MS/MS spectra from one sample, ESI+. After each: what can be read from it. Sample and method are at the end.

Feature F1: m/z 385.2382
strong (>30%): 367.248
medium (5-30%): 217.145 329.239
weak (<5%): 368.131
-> The ion is C24H33O4+. A better scan would help confirm this. Some main peaks are unassigned, so the spectrum may be mixed. RT = 1976 s

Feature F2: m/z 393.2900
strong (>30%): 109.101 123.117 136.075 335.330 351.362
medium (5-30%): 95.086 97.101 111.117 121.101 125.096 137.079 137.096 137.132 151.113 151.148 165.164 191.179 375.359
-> Low-mass fragments fit 165.164 C12H21+, 151.148 C11H19+, 151.113 C10H15O+, 137.132 C10H17+, 123.117 C9H15+, 121.101 C9H13+, 111.117 C8H15+, 109.101 C8H13+, 97.101 C7H13+, 95.086 C7H11+. No formula scored well. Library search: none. RT = 1939 s

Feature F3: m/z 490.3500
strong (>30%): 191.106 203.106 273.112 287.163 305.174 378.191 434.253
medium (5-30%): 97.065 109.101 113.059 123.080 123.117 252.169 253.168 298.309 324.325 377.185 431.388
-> Low-mass fragments fit 123.117 C9H15+, 109.101 C8H13+. Ranked ion formulas (unconfirmed): C29H48NO5+ 0.11. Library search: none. RT = 1965 s

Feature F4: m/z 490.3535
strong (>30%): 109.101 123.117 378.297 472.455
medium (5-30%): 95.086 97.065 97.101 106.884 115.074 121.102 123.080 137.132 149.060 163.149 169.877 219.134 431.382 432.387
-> Low-mass fragments fit 163.149 C12H19+, 137.132 C10H17+, 123.117 C9H15+, 121.102 C9H13+, 109.101 C8H13+, 97.101 C7H13+, 95.086 C7H11+. No formula scored well. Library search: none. RT = 2029 s

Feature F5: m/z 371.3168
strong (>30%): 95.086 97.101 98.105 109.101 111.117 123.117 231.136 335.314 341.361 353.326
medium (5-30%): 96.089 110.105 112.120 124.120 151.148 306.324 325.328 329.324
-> Best ion formula, uncertain: C22H43O4+. A better scan would help confirm this. RT = 1998 s

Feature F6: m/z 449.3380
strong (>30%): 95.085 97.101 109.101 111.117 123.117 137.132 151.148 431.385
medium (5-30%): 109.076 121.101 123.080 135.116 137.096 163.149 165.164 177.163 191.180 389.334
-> Low-mass fragments fit 165.164 C12H21+, 163.149 C12H19+, 151.148 C11H19+, 137.132 C10H17+, 123.117 C9H15+, 121.101 C9H13+, 111.117 C8H15+, 109.101 C8H13+, 109.076 C6H9N2+, 97.101 C7H13+, 95.085 C7H11+. Ranked ion formulas (unconfirmed): C26H45N2O4+ 0.49; C31H45O2+ 0.10. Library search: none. RT = 1981 s

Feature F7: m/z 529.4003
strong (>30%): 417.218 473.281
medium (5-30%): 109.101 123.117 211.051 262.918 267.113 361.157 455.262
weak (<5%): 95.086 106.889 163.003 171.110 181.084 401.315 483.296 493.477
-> Best ion formula, uncertain: C32H53N2O4+. A better scan would help confirm this. Some main peaks are unassigned, so the spectrum may be mixed. RT = 1954 s

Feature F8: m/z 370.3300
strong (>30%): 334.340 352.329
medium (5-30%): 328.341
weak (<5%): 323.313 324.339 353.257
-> The ion is C22H44NO3+. A better scan would help confirm this. Some main peaks are unassigned, so the spectrum may be mixed. RT = 2000 s

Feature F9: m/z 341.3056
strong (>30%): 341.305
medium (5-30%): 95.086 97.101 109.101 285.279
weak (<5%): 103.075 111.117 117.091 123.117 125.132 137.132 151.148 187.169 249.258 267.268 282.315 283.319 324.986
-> Probably MG 18:0, C21H42O4, as [M+H-H2O]+. RT = 1909 s.
Peak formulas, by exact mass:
  m/z 95.086 C7H11+
  m/z 97.101 C7H13+
  m/z 103.075 C5H11O2+
  m/z 109.101 C8H13+
  m/z 111.117 C8H15+
  m/z 117.091 C6H13O2+
  m/z 123.117 C9H15+
  m/z 125.132 C9H17+
  m/z 137.132 C10H17+
  m/z 151.148 C11H19+
  m/z 187.169 C11H23O2+
  m/z 249.258 C18H33+
  m/z 267.268 C18H35O+
  m/z 285.279 C18H37O2+
  m/z 341.305 C21H41O3+ (precursor)

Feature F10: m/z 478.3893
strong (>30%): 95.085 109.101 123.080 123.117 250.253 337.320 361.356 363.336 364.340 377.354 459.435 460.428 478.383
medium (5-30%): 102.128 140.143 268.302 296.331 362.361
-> Best ion formula, uncertain: C29H52NO4+. A better scan would help confirm this. RT = 1933 s

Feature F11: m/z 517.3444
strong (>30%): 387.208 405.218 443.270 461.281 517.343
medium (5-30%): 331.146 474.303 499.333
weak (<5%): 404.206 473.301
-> Mass differences fit C4H8 to 461.281. Ranked ion formulas (unconfirmed): C33H45N2O3+ 0.25. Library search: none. RT = 1976 s

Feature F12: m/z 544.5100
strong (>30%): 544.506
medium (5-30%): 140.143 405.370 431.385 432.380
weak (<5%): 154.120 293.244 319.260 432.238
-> Ranked ion formulas (unconfirmed): C36H66NO2+ 0.82. Top candidate: [M+H]+ of C36H65NO2. If C36H66NO2+: fragments: 432.380 C28H50NO2+, 431.385 C29H51O2+, 405.370 C27H49O2+, 140.143 C9H18N+. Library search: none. RT = 1986 s

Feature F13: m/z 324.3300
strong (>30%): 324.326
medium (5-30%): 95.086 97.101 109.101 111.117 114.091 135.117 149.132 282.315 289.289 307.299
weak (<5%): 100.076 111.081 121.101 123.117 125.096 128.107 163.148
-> Low-mass fragments fit 123.117 C9H15+, 121.101 C9H13+, 111.117 C8H15+, 109.101 C8H13+, 97.101 C7H13+, 95.086 C7H11+. No formula scored well. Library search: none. RT = 2035 s

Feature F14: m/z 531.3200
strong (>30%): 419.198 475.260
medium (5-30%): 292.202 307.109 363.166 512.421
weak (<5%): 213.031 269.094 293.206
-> Best ion formula, uncertain: C31H48O5P+. RT = 1957 s.
Peak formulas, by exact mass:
  m/z 213.031 C9H10O4P+
  m/z 307.109 C16H20O4P+
  m/z 419.198 C23H32O5P+
  m/z 475.260 C27H40O5P+

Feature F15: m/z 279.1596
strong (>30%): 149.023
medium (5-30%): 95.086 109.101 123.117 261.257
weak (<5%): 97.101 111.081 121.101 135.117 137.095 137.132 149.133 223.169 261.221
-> C16H23O4+; most likely C16H22O4 as [M+H]+. No structure assigned. Likely class: Benzene and substituted derivatives. RT = 1924 s.
Candidates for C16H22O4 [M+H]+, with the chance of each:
  Dibutyl phthalate, CCCCOC(=O)c1ccccc1C(=O)OCCCC 0.30
  Diisobutyl phthalate, CC(C)COC(=O)c1ccccc1C(=O)OCC(C)C 0.07
  MEHP, CCCCC(CC)COC(=O)c1ccccc1C(=O)O 0.05
  other 0.58
Peak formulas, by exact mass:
  m/z 95.086 C7H11+
  m/z 97.101 C7H13+
  m/z 109.101 C8H13+
  m/z 111.081 C7H11O+
  m/z 123.117 C9H15+
  m/z 149.023 C8H5O3+

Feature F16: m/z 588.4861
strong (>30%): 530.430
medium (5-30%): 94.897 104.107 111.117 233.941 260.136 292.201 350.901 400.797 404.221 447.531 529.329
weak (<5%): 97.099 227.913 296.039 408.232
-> Low-mass fragments fit 111.117 C8H15+, 104.107 C5H14NO+. No formula scored well. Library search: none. RT = 1977 s

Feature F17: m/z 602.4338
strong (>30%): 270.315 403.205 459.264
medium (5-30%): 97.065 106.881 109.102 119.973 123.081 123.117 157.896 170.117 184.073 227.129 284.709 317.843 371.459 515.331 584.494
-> Low-mass fragments fit 123.117 C9H15+, 109.102 C8H13+. Ranked ion formulas (unconfirmed): C36H61NO4P+ 0.16. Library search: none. RT = 1904 s

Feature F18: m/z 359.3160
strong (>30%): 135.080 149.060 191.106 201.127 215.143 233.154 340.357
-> Best ion formula, uncertain: C21H43O4+. RT = 1893 s

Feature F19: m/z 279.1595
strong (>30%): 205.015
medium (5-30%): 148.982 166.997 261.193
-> The ion is C16H23O4+. A better scan would help confirm this. Some main peaks are unassigned, so the spectrum may be mixed. RT = 1991 s

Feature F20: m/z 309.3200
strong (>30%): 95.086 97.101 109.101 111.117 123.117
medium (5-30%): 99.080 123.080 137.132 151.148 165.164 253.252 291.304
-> Low-mass fragments fit 109.101 C8H13+, 97.101 C7H13+, 95.086 C7H11+. No formula scored well. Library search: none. RT = 1987 s

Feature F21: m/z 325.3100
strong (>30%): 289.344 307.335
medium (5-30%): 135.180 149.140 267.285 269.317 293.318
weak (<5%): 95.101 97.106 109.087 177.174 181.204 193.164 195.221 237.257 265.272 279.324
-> The ion is C21H41O2+. A better scan would help confirm this. RT = 2018 s

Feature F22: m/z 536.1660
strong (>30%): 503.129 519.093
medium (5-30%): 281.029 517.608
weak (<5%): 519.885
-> Likely siloxane background ion. A better scan would help confirm this. RT = 2002 s

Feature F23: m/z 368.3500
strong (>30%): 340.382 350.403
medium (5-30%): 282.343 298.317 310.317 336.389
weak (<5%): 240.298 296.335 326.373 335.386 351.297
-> Best ion formula, uncertain: C23H46NO2+. A better scan would help confirm this. Some main peaks are unassigned, so the spectrum may be mixed. RT = 2019 s

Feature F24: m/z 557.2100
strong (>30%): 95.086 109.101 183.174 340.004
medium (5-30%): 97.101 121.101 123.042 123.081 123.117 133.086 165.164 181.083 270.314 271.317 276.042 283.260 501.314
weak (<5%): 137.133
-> Low-mass fragments fit 165.164 C12H21+, 123.117 C9H15+, 121.101 C9H13+, 109.101 C8H13+, 97.101 C7H13+, 95.086 C7H11+. No formula scored well. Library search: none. RT = 1902 s

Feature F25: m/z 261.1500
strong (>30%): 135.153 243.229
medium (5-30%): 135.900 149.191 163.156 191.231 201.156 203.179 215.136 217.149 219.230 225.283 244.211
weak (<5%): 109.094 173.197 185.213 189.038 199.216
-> The ion is C16H21O3+. A better scan would help confirm this. Some main peaks are unassigned, so the spectrum may be mixed. RT = 1943 s

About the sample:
Organism or sample type: Homo sapiens
Mass spectrometer: LTQ Orbitrap Velos
Preparation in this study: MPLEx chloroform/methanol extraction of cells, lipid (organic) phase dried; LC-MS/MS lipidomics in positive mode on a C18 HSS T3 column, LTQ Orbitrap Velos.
Time: 48 h
Method: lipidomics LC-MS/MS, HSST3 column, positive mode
Material: primary lung fibroblasts
Treatment: mock infection (control)
Dataset: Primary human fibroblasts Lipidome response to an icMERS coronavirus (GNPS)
